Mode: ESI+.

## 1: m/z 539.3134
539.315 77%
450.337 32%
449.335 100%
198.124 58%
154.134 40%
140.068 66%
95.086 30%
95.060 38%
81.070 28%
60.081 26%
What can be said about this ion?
Fragments with one fitting formula: 154.134 C8H16N3+, 95.086 C7H11+, 95.060 C5H7N2+, 81.070 C6H9+, 60.081 C3H10N+. No confident formula. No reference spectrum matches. RT = 4.2 min

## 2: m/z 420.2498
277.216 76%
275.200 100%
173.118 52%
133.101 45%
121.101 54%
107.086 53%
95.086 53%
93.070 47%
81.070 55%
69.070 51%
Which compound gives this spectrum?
Fragments with one fitting formula: 173.118 C9H17O3+, 107.086 C8H11+, 95.086 C7H11+, 93.070 C7H9+, 81.070 C6H9+, 69.070 C5H9+. Ranked ion formulas (unconfirmed): C22H34N3O5+, score 0.43; C20H39NO6P+, score 0.09. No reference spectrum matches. RT = 3.6 min

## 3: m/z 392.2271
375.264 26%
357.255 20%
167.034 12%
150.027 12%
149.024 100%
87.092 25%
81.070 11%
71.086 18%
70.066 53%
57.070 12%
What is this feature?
Fragments with one fitting formula: 87.092 C4H11N2+, 81.070 C6H9+, 71.086 C5H11+, 70.066 C4H8N+, 57.070 C4H9+. Often a marker: 70.066 (proline immonium); isomers are possible. No confident formula. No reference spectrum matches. RT = 3.6 min

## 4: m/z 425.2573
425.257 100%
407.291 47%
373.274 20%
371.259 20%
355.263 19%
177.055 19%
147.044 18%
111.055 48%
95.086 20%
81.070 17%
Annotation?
Fragments with one fitting formula: 111.055 C5H7N2O+, 95.086 C7H11+, 81.070 C6H9+. No confident formula. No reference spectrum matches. RT = 3.8 min

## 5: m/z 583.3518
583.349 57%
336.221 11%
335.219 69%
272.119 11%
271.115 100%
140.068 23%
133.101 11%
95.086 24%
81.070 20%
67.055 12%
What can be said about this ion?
Fragments with one fitting formula: 95.086 C7H11+, 81.070 C6H9+, 67.055 C5H7+. No confident formula. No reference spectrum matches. RT = 4.3 min

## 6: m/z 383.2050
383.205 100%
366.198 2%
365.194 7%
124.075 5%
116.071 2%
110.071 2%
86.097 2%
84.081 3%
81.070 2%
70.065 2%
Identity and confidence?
Mass differences fit H2O to 365.194. Fragments with one fitting formula: 116.071 C5H10NO2+, 110.071 C5H8N3+, 86.097 C5H12N+, 84.081 C5H10N+, 81.070 C6H9+, 70.065 C4H8N+. Often a marker: 110.071 (histidine immonium), 86.097 (leucine or isoleucine immonium), 84.081 (lysine or pipecolate immonium); isomers are possible. Ranked ion formulas (unconfirmed): C14H32N4O6P+, score 0.31. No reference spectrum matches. RT = 3.1 min

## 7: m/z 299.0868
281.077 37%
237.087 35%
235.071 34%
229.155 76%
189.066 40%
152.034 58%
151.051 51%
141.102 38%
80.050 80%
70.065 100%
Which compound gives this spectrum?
Tentative composition C12H15N2O7+. Estimated probability 0.69. RT = 1.3 min.
Annotated peaks: m/z 281.077 C12H13N2O6+; m/z 237.087 C11H13N2O4+; m/z 235.071 C11H11N2O4+; m/z 189.066 C10H9N2O2+; m/z 152.034 C7H6NO3+; m/z 151.051 C7H7N2O2+; m/z 80.050 C5H6N+; m/z 70.065 C4H8N+

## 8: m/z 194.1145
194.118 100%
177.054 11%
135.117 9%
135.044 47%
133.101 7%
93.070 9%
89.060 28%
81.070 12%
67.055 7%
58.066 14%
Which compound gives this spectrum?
Fragments with one fitting formula: 89.060 C4H9O2+, 81.070 C6H9+, 67.055 C5H7+, 58.066 C3H8N+. Often a marker: 89.060 (polyethylene glycol unit); isomers are possible. No confident formula. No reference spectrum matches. RT = 3.5 min

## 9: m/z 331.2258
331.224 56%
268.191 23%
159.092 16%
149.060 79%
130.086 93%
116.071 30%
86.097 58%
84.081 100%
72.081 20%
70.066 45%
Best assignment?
Fragments with one fitting formula: 130.086 C6H12NO2+, 116.071 C5H10NO2+, 86.097 C5H12N+, 84.081 C5H10N+, 72.081 C4H10N+, 70.066 C4H8N+. Often a marker: 86.097 (leucine or isoleucine immonium), 84.081 (lysine or pipecolate immonium), 70.066 (proline immonium); isomers are possible. No confident formula. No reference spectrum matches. RT = 1.5 min

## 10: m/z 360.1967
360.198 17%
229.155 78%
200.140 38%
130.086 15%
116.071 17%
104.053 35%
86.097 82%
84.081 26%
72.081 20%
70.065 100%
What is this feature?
Ion C16H30N3O4S+, likely [M+H]+ of C16H29N3O4S; structure open. A better scan would help confirm this. Estimated probability 0.80. RT = 2.1 min.
Ranked candidates for C16H29N3O4S [M+H]+: Met-Pro-Leu, CSCCC(N)C(=O)N1CCCC1C(=O)NC(CC(C)C)C(=O)O (0.14); Met-Pro-Ile, CCC(C)C(NC(=O)C1CCCN1C(=O)C(N)CCSC)C(=O)O (0.12); other (0.74)
Annotated peaks: m/z 360.198 precursor; m/z 229.155 C11H21N2O3+; m/z 200.140 C9H18N3O2+; m/z 130.086 C6H12NO2+; m/z 116.071 C5H10NO2+; m/z 104.053 C4H10NS+; m/z 86.097 C5H12N+; m/z 84.081 C5H10N+; m/z 72.081 C4H10N+; m/z 70.065 C4H8N+

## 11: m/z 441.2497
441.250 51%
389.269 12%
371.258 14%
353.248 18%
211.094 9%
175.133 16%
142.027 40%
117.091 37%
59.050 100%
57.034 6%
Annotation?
Fragments with one fitting formula: 117.091 C6H13O2+, 59.050 C3H7O+, 57.034 C3H5O+. Ranked ion formulas (unconfirmed): C24H33N4O4+, score 0.25. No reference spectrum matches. RT = 3.7 min

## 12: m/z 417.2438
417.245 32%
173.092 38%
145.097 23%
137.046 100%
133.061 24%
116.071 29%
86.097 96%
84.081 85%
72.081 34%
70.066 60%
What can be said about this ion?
Fragments with one fitting formula: 173.092 C7H13N2O3+, 145.097 C6H13N2O2+, 137.046 C5H5N4O+, 116.071 C5H10NO2+, 86.097 C5H12N+, 84.081 C5H10N+, 72.081 C4H10N+, 70.066 C4H8N+. Often a marker: 86.097 (leucine or isoleucine immonium), 84.081 (lysine or pipecolate immonium), 70.066 (proline immonium); isomers are possible. No confident formula. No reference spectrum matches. RT = 0.6 min

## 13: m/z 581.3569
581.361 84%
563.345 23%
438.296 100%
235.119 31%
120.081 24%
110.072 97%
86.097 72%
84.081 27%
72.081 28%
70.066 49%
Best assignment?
Mass differences fit H2O to 563.345. Fragments with one fitting formula: 120.081 C8H10N+, 86.097 C5H12N+, 84.081 C5H10N+, 72.081 C4H10N+, 70.066 C4H8N+. Often a marker: 120.081 (phenylalanine immonium), 86.097 (leucine or isoleucine immonium), 84.081 (lysine or pipecolate immonium); isomers are possible. No confident formula. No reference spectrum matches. RT = 3.0 min

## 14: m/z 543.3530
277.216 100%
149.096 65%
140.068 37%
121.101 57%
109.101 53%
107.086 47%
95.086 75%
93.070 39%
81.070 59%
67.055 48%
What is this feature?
Fragments with one fitting formula: 149.096 C10H13O+, 109.101 C8H13+, 107.086 C8H11+, 95.086 C7H11+, 93.070 C7H9+, 81.070 C6H9+, 67.055 C5H7+. No confident formula. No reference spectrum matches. RT = 4.3 min

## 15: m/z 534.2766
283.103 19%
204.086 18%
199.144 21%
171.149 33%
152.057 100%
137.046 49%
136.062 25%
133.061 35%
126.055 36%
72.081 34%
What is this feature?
Tentative composition C22H40N5O10+. Estimated probability 0.55. RT = 0.4 min.
Annotated peaks: m/z 204.086 C8H14NO5+; m/z 199.144 C10H19N2O2+; m/z 171.149 C9H19N2O+; m/z 152.057 C5H6N5O+; m/z 137.046 C5H5N4O+; m/z 136.062 C5H6N5+; m/z 133.061 C4H9N2O3+; m/z 126.055 C6H8NO2+; m/z 72.081 C4H10N+

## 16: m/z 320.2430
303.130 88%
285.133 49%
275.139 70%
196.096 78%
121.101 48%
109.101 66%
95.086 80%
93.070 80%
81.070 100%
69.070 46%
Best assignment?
Tentative composition C16H34NO5+. This spectrum alone may not be enough to confirm it. Estimated probability 0.65. RT = 2.9 min.
Annotated peaks: m/z 109.101 C8H13+; m/z 95.086 C7H11+; m/z 93.070 C7H9+; m/z 81.070 C6H9+; m/z 69.070 C5H9+

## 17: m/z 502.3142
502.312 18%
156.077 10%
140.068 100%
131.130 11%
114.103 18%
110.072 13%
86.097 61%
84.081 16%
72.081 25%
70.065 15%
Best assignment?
Fragments with one fitting formula: 131.130 C5H15N4+, 114.103 C5H12N3+, 86.097 C5H12N+, 84.081 C5H10N+, 72.081 C4H10N+, 70.065 C4H8N+. Often a marker: 86.097 (leucine or isoleucine immonium), 84.081 (lysine or pipecolate immonium); isomers are possible. No confident formula. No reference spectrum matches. RT = 2.6 min

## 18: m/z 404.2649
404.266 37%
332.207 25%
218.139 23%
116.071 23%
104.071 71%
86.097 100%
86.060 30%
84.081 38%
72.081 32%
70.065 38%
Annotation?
Ranked ion formulas (unconfirmed): C20H38NO7+, score 0.67. Under C20H38NO7+: fragment formulas: 332.207 C16H30NO6+, 218.139 C10H20NO4+. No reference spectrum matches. RT = 2.6 min

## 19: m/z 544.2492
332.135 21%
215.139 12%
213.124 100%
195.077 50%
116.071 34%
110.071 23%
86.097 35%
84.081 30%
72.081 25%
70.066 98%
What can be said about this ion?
Fragments with one fitting formula: 116.071 C5H10NO2+, 110.071 C5H8N3+, 86.097 C5H12N+, 84.081 C5H10N+, 72.081 C4H10N+, 70.066 C4H8N+. Often a marker: 110.071 (histidine immonium), 86.097 (leucine or isoleucine immonium), 84.081 (lysine or pipecolate immonium); isomers are possible. Ranked ion formulas (unconfirmed): C24H38N3O11+, score 0.20. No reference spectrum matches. RT = 1.5 min

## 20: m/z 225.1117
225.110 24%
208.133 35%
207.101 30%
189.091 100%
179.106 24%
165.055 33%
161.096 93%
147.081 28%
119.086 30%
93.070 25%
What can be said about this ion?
Mass differences fit H2O to 207.101, 2 H2O to 189.091, CH2O2 + H2O to 161.096, C5H8O4 to 93.070. Fragments with one fitting formula: 119.086 C9H11+, 93.070 C7H9+. No confident formula. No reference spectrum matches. RT = 2.1 min

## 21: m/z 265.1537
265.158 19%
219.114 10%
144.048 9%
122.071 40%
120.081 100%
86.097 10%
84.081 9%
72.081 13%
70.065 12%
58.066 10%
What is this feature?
Likely Phenylalanylvaline, CC(C)C(NC(=O)C(N)Cc1ccccc1)C(=O)O or a close isomer (C14H20N2O3, [M+H]+). Estimated probability 0.85. RT = 1.6 min.
Ranked candidates for C14H20N2O3 [M+H]+: Phenylalanylvaline, CC(C)C(NC(=O)C(N)Cc1ccccc1)C(=O)O (0.85); other (0.15)
Annotated peaks: m/z 265.158 precursor; m/z 219.114 C12H15N2O2+; m/z 120.081 C8H10N+; m/z 86.097 C5H12N+; m/z 84.081 C5H10N+; m/z 72.081 C4H10N+; m/z 70.065 C4H8N+; m/z 58.066 C3H8N+

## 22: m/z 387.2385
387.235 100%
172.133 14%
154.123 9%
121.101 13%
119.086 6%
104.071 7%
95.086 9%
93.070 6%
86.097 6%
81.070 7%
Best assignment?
Fragments with one fitting formula: 154.123 C9H16NO+, 119.086 C9H11+, 104.071 C4H10NO2+, 95.086 C7H11+, 93.070 C7H9+, 86.097 C5H12N+, 81.070 C6H9+. Often a marker: 86.097 (leucine or isoleucine immonium); isomers are possible. No confident formula. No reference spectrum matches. RT = 3.4 min

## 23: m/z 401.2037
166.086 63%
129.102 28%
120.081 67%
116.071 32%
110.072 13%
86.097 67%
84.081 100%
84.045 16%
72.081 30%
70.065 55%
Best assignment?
Fragments with one fitting formula: 129.102 C6H13N2O+, 120.081 C8H10N+, 116.071 C5H10NO2+, 86.097 C5H12N+, 84.081 C5H10N+, 84.045 C4H6NO+, 72.081 C4H10N+, 70.065 C4H8N+. Often a marker: 120.081 (phenylalanine immonium), 86.097 (leucine or isoleucine immonium), 84.081 (lysine or pipecolate immonium); isomers are possible. Ranked ion formulas (unconfirmed): C17H29N4O7+, score 0.14. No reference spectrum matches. RT = 0.5 min

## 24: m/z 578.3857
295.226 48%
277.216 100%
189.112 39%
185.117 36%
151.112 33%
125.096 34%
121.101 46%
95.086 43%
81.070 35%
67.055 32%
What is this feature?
Fragments with one fitting formula: 125.096 C8H13O+, 95.086 C7H11+, 81.070 C6H9+, 67.055 C5H7+. No confident formula. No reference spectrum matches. RT = 4.2 min

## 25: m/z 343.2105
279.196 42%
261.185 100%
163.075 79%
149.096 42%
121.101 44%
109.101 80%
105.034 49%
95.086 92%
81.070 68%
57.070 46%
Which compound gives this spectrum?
Ion C18H31O6+, likely [M+H]+ of C18H30O6; structure open. Estimated probability 0.75. RT = 4.1 min.
Annotated peaks: m/z 279.196 C17H27O3+; m/z 261.185 C17H25O2+; m/z 163.075 C10H11O2+; m/z 149.096 C10H13O+; m/z 109.101 C8H13+; m/z 105.034 C7H5O+; m/z 95.086 C7H11+; m/z 81.070 C6H9+; m/z 57.070 C4H9+

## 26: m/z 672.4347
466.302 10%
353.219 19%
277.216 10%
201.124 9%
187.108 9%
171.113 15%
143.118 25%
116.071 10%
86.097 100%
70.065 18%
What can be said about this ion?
Fragments with one fitting formula: 143.118 C7H15N2O+, 116.071 C5H10NO2+, 86.097 C5H12N+, 70.065 C4H8N+. Often a marker: 86.097 (leucine or isoleucine immonium), 70.065 (proline immonium); isomers are possible. No confident formula. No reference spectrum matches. RT = 3.4 min

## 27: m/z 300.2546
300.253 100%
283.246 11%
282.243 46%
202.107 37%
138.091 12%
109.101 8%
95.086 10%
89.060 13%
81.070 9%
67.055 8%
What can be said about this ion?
Tentative composition C17H34NO3+. A better scan would help confirm this. Estimated probability 0.69. RT = 3.4 min.
Annotated peaks: m/z 300.253 precursor; m/z 282.243 C17H32NO2+; m/z 138.091 C8H12NO+; m/z 109.101 C8H13+; m/z 95.086 C7H11+; m/z 81.070 C6H9+; m/z 67.055 C5H7+

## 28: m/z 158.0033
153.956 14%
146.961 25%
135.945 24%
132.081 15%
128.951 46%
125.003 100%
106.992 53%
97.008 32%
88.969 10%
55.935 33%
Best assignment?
No confident formula. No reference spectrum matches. RT = 1.0 min

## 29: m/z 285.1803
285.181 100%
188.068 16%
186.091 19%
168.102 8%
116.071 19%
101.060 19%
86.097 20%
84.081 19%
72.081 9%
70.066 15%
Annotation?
Tentative composition C14H25N2O4+. Estimated probability 0.59. RT = 1.9 min.
Annotated peaks: m/z 285.181 precursor; m/z 186.091 C12H12NO+; m/z 168.102 C9H14NO2+; m/z 116.071 C5H10NO2+; m/z 101.060 C5H9O2+; m/z 86.097 C5H12N+; m/z 84.081 C5H10N+; m/z 72.081 C4H10N+; m/z 70.066 C4H8N+

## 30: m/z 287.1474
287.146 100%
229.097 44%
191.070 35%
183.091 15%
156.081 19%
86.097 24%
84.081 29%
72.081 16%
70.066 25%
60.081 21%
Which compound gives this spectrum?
Fragments with one fitting formula: 86.097 C5H12N+, 84.081 C5H10N+, 72.081 C4H10N+, 70.066 C4H8N+, 60.081 C3H10N+. Often a marker: 86.097 (leucine or isoleucine immonium), 84.081 (lysine or pipecolate immonium), 70.066 (proline immonium); isomers are possible. No confident formula. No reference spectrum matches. RT = 2.1 min

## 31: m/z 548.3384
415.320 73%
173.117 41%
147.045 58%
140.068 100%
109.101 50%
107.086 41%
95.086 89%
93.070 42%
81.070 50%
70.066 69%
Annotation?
Fragments with one fitting formula: 109.101 C8H13+, 107.086 C8H11+, 95.086 C7H11+, 93.070 C7H9+, 81.070 C6H9+, 70.066 C4H8N+. Often a marker: 70.066 (proline immonium); isomers are possible. No confident formula. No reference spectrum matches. RT = 4.1 min

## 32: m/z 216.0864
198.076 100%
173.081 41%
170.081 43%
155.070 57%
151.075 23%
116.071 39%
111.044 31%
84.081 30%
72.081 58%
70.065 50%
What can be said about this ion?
[M+H]+ of C9H13NO5, probably Succinyl-L-proline, O=C(O)CCC(=O)N1CCCC1C(=O)O. Likely class: Carboxylic acids and derivatives. Estimated probability 0.79. RT = 0.8 min.
Ranked candidates for C9H13NO5 [M+H]+: Succinyl-L-proline, O=C(O)CCC(=O)N1CCCC1C(=O)O (0.79); other (0.21)
Annotated peaks: m/z 198.076 C9H12NO4+; m/z 173.081 C8H13O4+; m/z 170.081 C8H12NO3+; m/z 155.070 C8H11O3+; m/z 116.071 C5H10NO2+; m/z 111.044 C6H7O2+; m/z 84.081 C5H10N+; m/z 72.081 C4H10N+; m/z 70.065 C4H8N+ pyrrolinium (proline/pyrrolidine immonium)

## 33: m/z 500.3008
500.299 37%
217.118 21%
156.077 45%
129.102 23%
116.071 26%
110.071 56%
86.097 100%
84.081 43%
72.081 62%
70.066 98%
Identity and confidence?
Fragments with one fitting formula: 116.071 C5H10NO2+, 110.071 C5H8N3+, 86.097 C5H12N+, 84.081 C5H10N+, 72.081 C4H10N+, 70.066 C4H8N+. Often a marker: 110.071 (histidine immonium), 86.097 (leucine or isoleucine immonium), 84.081 (lysine or pipecolate immonium); isomers are possible. No confident formula. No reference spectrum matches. RT = 2.1 min

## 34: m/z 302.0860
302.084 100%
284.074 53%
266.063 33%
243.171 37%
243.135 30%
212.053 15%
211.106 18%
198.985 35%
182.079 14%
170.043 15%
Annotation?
Ion C10H17NNaO8+, likely [M+Na]+ of C10H17NO8; structure open. Estimated probability 0.81. RT = 0.3 min.
Ranked candidates for C10H17NO8 [M+Na]+: CC(=O)NC1C(O)CC(O)(C(=O)O)OC1C(O)CO (0.33); other (0.67)
Annotated peaks: m/z 302.084 precursor; m/z 284.074 C10H15NNaO7+; m/z 212.053 C7H11NNaO5+; m/z 198.985 C5H4NaO7+; m/z 182.079 C7H13NNaO3+; m/z 170.043 C5H9NNaO4+

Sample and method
Species: Mus musculus
Acquired on: Q Exactive
Material: feces
Strain: C57BL/6N
Method: C18 UHPLC, Q Exactive, positive mode
Title: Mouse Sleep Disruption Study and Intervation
Tags: Sleep Disruption
Repository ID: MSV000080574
